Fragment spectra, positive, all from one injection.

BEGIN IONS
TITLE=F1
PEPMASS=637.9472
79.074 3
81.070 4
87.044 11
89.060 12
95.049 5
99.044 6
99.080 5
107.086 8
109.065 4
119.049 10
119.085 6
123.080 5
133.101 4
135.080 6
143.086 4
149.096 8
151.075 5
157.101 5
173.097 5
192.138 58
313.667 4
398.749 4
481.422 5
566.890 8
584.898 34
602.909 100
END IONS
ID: Neutral losses: H2O + NH3 to 602.909. Low-mass fragments fit 149.096 C10H13O+, 119.085 C9H11+, 107.086 C8H11+, 99.044 C5H7O2+, 95.049 C6H7O+, 89.060 C4H9O2+, 87.044 C4H7O2+. tR 7.9 min.

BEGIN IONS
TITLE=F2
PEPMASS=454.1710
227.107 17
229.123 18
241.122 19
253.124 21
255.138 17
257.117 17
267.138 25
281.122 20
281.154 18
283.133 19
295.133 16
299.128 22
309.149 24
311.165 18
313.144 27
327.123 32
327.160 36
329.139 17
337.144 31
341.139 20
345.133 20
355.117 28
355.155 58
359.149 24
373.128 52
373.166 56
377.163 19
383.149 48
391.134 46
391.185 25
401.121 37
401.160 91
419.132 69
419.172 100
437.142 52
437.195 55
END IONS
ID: Ion formula probably C21H28NO10+. tR 4.8 min.

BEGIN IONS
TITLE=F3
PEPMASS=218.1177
81.070 1
91.055 1
93.070 1
95.086 2 C7H11+ (loss of C6H5NO2)
97.065 1
99.044 3 C5H7O2+ (loss of C8H9N)
105.070 1
119.049 2
119.086 2
123.080 1
126.055 1
127.075 1
137.096 1
138.055 2 C7H8NO2+ (loss of C6H8)
141.091 1
144.045 18 C9H6NO+ (loss of C4H10O)
144.089 1
147.044 8 C9H7O2+ (loss of C4H9N)
147.080 4 C10H11O+ (loss of C3H5NO)
155.107 4
156.138 1
158.105 2
159.117 1
160.121 4
162.055 24 C9H8NO2+ (loss of C4H8)
162.100 1
165.091 3 C10H13O2+ (loss of C3H3N)
172.120 1
174.136 2
183.102 9
188.071 1
190.086 42 C11H12NO2+ (loss of C2H4)
190.123 1
200.151 2
201.112 2
218.118 100 precursor
END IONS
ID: Ion C13H16NO2+, likely [M+H]+ of C13H15NO2; structure open. tR 7.5 min.
Chance of each structure for C13H15NO2 [M+H]+: 2,4-diethoxyquinoline, CCOc1cc(OCC)c2ccccc2n1 0.22; not listed 0.78

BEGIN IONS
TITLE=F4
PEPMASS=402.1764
131.070 15 C6H11O3+
159.081 13 C11H11O+
201.091 14 C13H13O2+
203.106 12 C13H15O2+ (loss of C5H13NO7)
213.092 12 C14H13O2+ (loss of C4H15NO7)
215.070 13 C13H11O3+ (loss of C5H17NO6)
215.107 16 C14H15O2+ (loss of C4H13NO7)
217.086 16 C13H13O3+ (loss of C5H15NO6)
229.086 17
231.101 19
233.081 18
241.086 13 C15H13O3+ (loss of C3H15NO6)
243.101 14 C15H15O3+ (loss of C3H13NO6)
247.097 13
257.081 24 C15H13O4+ (loss of C3H15NO5)
257.117 14 C16H17O3+ (loss of C2H11NO6)
259.097 17 C15H15O4+ (loss of C3H13NO5)
261.075 16
275.092 38 C15H15O5+ (loss of C3H13NO4)
275.127 12 C16H19O4+ (loss of C2H9NO5)
277.108 15 C15H17O5+ (loss of C3H11NO4)
285.076 20 C16H13O5+ (loss of C2H15NO4)
285.113 29 C17H17O4+ (loss of CH11NO5)
293.102 18 C15H17O6+ (loss of C3H11NO3)
303.087 43 C16H15O6+ (loss of C2H13NO3)
303.123 36 C17H19O5+ (loss of CH9NO4)
321.097 65 C16H17O7+ (loss of C2H11NO2)
321.134 22 C17H21O6+ (loss of CH7NO3)
331.081 28
331.118 32 C18H19O6+ (loss of H9NO3)
339.109 38
349.092 67
349.129 56 C18H21O7+ (loss of 2 H2O + NH3)
367.103 100
367.140 37 C18H23O8+ (loss of H2O + NH3)
385.111 47
END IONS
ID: Ion C18H28NO9+, likely [M+NH4]+ of C18H24O9; structure open. tR 2.2 min.

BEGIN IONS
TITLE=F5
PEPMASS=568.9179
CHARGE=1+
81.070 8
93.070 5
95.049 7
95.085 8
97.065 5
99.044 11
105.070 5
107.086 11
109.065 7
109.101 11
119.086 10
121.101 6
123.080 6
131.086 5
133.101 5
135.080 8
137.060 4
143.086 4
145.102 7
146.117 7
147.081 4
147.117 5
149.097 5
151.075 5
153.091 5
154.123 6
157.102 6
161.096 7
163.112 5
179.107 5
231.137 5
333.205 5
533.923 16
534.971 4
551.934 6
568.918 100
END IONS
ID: Low-mass fragments fit 163.112 C11H15O+, 157.102 C12H13+, 149.097 C10H13O+, 147.117 C11H15+, 146.117 C7H16NO2+, 145.102 C11H13+, 135.080 C9H11O+, 131.086 C10H11+, 123.080 C8H11O+, 121.101 C9H13+, 119.086 C9H11+, 109.101 C8H13+, 109.065 C7H9O+, 107.086 C8H11+, 105.070 C8H9+, 99.044 C5H7O2+, 97.065 C6H9O+, 95.085 C7H11+, 95.049 C6H7O+, 93.070 C7H9+, 81.070 C6H9+. tR 9.2 min.

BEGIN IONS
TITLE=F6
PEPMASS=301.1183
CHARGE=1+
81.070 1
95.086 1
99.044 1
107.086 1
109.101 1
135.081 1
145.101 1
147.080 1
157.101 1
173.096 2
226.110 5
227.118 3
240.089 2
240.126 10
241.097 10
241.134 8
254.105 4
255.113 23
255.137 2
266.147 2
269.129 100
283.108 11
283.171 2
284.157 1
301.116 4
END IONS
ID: Ion formula C16H17N2O4+; adduct and structure open. tR 6.1 min.

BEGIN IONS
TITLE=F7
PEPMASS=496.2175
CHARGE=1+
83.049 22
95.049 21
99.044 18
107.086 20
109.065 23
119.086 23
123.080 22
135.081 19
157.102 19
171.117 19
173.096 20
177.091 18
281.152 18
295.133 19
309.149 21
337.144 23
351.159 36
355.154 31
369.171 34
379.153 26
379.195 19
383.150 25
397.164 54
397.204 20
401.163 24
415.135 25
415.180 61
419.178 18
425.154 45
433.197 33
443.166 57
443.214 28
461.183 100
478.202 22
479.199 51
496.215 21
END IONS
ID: Ion C24H34NO10+, likely [M+NH4]+ of C24H30O10; structure open. tR 5.3 min.

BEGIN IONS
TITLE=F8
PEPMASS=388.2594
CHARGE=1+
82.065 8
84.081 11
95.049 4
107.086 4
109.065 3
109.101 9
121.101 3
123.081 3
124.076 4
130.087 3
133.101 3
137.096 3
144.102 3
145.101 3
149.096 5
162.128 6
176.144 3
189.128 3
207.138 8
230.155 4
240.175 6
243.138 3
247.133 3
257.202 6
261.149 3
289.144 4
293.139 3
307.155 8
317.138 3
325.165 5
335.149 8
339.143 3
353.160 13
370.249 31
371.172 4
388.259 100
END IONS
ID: Neutral losses: H2O to 370.249. Low-mass fragments fit 162.128 C11H16N+, 149.096 C10H13O+, 145.101 C11H13+, 144.102 C7H14NO2+, 137.096 C9H13O+, 133.101 C10H13+, 130.087 C6H12NO2+, 124.076 C7H10NO+, 123.081 C8H11O+, 121.101 C9H13+, 109.101 C8H13+, 109.065 C7H9O+, 107.086 C8H11+, 95.049 C6H7O+, 84.081 C5H10N+, 82.065 C5H8N+. Often a marker: 84.081 (lysine or pipecolate immonium); isomers are possible. tR 6.2 min.

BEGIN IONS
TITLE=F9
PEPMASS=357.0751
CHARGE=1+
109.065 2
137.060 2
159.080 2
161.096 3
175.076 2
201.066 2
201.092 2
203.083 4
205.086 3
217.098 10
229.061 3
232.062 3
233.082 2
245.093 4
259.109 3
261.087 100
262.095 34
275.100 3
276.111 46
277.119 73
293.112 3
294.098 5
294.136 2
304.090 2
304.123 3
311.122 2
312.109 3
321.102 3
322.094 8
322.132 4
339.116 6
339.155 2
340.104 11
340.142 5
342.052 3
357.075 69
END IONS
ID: Neutral losses: SO3 to 277.119. Ranked ion formulas (unconfirmed): C14H17N2O7S+ (64% of fragment height). Top candidate: [M+H]+ of C14H16N2O7S. Assuming C14H17N2O7S+: peaks explained: 294.098 C14H16NO6+, 277.119 C14H17N2O4+, 261.087 C13H13N2O4+, 217.098 C12H13N2O2+. tR 2.5 min.

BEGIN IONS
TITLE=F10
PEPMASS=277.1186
81.070 2 C6H9+ (loss of C8H8N2O4)
83.049 2 C5H7O+ (loss of C9H10N2O3)
85.029 2 C4H5O2+ (loss of C10H12N2O2)
95.049 2 C6H7O+ (loss of C8H10N2O3)
97.065 2 C6H9O+ (loss of C8H8N2O3)
99.044 2 C5H7O2+ (loss of C9H10N2O2)
111.044 2 C6H7O2+ (loss of C8H10N2O2)
119.086 2 C9H11+ (loss of C5H6N2O4)
121.065 2 C8H9O+ (loss of C6H8N2O3)
135.080 2 C9H11O+ (loss of C5H6N2O3)
147.081 2 C10H11O+ (loss of C4H6N2O3)
149.060 2 C9H9O2+ (loss of C5H8N2O2)
149.096 2 C10H13O+ (loss of C4H4N2O3)
151.076 2 C9H11O2+ (loss of C5H6N2O2)
157.050 2 C7H9O4+ (loss of C7H8N2)
157.101 2 C12H13+ (loss of C2H4N2O4)
185.096 2 C13H13O+ (loss of CH4N2O3)
188.107 2 C12H14NO+ (loss of C2H3NO3)
213.127 2
215.119 2 C13H15N2O+ (loss of CH2O3)
217.098 3 C12H13N2O2+ (loss of C2H4O2)
231.077 2 C12H11N2O3+ (loss of C2H6O)
231.113 9 C13H15N2O2+ (loss of CH2O2)
231.138 2
232.098 2 C13H14NO3+ (loss of CH3NO)
232.135 2
233.129 6 C13H17N2O2+ (loss of CO2)
233.165 2
249.124 2 C13H17N2O3+ (loss of CO)
259.070 2
259.109 17
259.143 5
260.093 3 C14H14NO4+ (loss of NH3)
260.129 4
262.095 5 C13H14N2O4+•
277.120 100 precursor
END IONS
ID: Ion C14H17N2O4+, likely [M+H]+ of C14H16N2O4; structure open. tR 2.0 min.

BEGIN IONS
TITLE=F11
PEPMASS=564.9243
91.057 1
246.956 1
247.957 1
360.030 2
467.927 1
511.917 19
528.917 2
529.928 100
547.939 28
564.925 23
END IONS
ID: Likely inorganic or metal-containing ion. tR 9.2 min.

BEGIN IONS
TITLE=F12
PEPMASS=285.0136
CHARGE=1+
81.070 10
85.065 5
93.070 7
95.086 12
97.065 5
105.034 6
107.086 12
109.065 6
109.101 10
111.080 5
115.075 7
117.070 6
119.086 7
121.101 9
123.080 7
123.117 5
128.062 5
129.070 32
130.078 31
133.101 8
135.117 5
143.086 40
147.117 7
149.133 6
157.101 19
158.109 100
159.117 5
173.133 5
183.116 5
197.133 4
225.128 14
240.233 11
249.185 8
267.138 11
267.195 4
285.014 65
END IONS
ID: Low-mass fragments fit 81.070 C6H9+. tR 8.7 min.

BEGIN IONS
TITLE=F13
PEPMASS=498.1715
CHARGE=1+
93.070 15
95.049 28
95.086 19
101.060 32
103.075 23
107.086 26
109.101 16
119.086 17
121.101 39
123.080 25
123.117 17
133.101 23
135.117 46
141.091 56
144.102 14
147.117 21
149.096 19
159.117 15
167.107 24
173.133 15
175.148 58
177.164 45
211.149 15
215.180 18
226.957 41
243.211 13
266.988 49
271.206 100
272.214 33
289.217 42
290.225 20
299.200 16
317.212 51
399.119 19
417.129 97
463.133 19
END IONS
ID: Neutral losses: H2O + NH3 to 463.133. Low-mass fragments fit 173.133 C13H17+, 159.117 C12H15+, 149.096 C10H13O+, 147.117 C11H15+, 144.102 C7H14NO2+, 141.091 C8H13O2+, 135.117 C10H15+, 133.101 C10H13+, 123.117 C9H15+, 123.080 C8H11O+, 121.101 C9H13+, 119.086 C9H11+, 109.101 C8H13+, 107.086 C8H11+, 103.075 C5H11O2+, 101.060 C5H9O2+, 95.086 C7H11+, 95.049 C6H7O+, 93.070 C7H9+. Ranked ion formulas (unconfirmed): C17H34NNaO12P+ (100% of fragment height). tR 8.9 min.

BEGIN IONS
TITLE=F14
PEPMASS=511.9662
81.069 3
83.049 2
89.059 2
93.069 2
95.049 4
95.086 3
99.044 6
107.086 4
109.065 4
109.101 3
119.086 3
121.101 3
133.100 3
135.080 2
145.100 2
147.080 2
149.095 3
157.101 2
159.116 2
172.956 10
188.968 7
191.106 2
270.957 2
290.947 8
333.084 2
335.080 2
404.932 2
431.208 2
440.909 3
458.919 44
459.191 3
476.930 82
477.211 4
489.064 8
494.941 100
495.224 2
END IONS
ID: Neutral losses: NH3 to 494.941, H2O + NH3 to 476.930. Low-mass fragments fit 99.044 C5H7O2+. tR 7.4 min.

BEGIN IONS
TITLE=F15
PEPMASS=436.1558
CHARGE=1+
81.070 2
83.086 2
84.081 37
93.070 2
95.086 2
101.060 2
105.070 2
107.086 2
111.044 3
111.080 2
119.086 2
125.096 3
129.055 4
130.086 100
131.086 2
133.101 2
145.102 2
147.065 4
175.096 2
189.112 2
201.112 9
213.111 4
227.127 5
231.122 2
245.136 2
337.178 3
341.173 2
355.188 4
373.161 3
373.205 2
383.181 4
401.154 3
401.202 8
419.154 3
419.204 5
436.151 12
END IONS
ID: Low-mass fragments fit 130.086 C6H12NO2+, 84.081 C5H10N+. Often a marker: 84.081 (lysine or pipecolate immonium); isomers are possible. tR 7.6 min.

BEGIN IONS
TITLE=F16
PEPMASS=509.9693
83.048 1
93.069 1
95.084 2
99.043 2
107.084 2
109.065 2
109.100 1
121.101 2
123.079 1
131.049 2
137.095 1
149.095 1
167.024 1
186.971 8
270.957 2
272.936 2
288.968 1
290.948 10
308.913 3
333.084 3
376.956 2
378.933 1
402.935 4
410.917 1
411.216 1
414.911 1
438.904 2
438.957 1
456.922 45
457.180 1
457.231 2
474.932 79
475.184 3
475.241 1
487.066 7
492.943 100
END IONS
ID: Neutral losses: NH3 to 492.943, H2O + NH3 to 474.932. tR 7.4 min.

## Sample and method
Source given for the study: environmental samples
Instrument: Q Exactive
Study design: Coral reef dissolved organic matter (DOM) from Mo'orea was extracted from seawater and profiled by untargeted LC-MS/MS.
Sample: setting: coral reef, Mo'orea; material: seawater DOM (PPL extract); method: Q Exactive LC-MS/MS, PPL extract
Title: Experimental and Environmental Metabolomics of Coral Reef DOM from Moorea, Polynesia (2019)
